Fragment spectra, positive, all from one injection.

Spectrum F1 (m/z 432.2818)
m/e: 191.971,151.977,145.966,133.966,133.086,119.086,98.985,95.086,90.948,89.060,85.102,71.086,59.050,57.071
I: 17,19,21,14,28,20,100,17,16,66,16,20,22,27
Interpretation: Small ions: 119.086 C9H11+, 95.086 C7H11+, 89.060 C4H9O2+, 85.102 C6H13+, 71.086 C5H11+. Often a marker: 89.060 (polyethylene glycol unit); isomers are possible. Formula: undetermined. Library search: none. Eluted at 32.7 min.

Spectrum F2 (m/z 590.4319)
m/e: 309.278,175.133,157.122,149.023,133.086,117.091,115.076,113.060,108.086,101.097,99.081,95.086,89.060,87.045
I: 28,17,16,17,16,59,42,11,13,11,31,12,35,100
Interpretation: Small ions: 117.091 C6H13O2+, 115.076 C6H11O2+, 113.060 C6H9O2+, 101.097 C6H13O+, 99.081 C6H11O+, 95.086 C7H11+, 89.060 C4H9O2+, 87.045 C4H7O2+. Often a marker: 89.060 (polyethylene glycol unit); isomers are possible. Formula: undetermined. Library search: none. Eluted at 32.7 min.

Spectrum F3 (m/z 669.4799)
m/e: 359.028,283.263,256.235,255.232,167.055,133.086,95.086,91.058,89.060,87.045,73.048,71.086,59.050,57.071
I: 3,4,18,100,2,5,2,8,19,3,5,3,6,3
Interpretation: Small ions: 89.060 C4H9O2+, 59.050 C3H7O+. Often a marker: 89.060 (polyethylene glycol unit); isomers are possible. Formula: undetermined. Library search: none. Eluted at 32.6 min.

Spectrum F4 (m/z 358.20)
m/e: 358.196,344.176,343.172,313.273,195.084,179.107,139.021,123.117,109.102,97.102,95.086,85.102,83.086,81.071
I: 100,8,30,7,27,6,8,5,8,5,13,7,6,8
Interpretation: Small ions: 123.117 C9H15+, 109.102 C8H13+, 97.102 C7H13+, 95.086 C7H11+, 85.102 C6H13+, 83.086 C6H11+, 81.071 C6H9+. Formula: undetermined. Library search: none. Eluted at 32.6 min.

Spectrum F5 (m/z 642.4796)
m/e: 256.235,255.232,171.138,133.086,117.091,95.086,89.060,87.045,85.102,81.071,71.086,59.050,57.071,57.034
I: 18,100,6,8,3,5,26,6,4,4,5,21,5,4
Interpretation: Small ions: 89.060 C4H9O2+, 87.045 C4H7O2+, 71.086 C5H11+. Often a marker: 89.060 (polyethylene glycol unit); isomers are possible. Formula: undetermined. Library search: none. Eluted at 32.6 min.

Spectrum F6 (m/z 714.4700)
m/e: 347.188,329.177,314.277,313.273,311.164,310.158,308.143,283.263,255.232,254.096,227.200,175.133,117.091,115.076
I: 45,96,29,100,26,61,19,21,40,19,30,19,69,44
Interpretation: Small ions: 117.091 C6H13O2+, 115.076 C6H11O2+. Formula: undetermined. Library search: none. Eluted at 32.7 min.

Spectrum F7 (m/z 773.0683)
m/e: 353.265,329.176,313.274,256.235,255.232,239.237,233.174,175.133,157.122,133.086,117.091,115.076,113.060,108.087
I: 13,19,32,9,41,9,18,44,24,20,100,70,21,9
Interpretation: Small ions: 117.091 C6H13O2+, 115.076 C6H11O2+, 113.060 C6H9O2+. Formula: undetermined. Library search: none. Eluted at 32.6 min.

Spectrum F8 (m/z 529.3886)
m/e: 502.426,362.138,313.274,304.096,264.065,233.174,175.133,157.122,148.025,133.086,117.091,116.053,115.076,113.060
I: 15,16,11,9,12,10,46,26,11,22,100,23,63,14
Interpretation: Small ions: 117.091 C6H13O2+, 115.076 C6H11O2+, 113.060 C6H9O2+. Formula: undetermined. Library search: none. Eluted at 32.7 min.

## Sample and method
Species: Theonella swinhoei
Mass spectrometer: Q Exactive
Strain: yellow chemotype
Material: whole sponge
Dataset: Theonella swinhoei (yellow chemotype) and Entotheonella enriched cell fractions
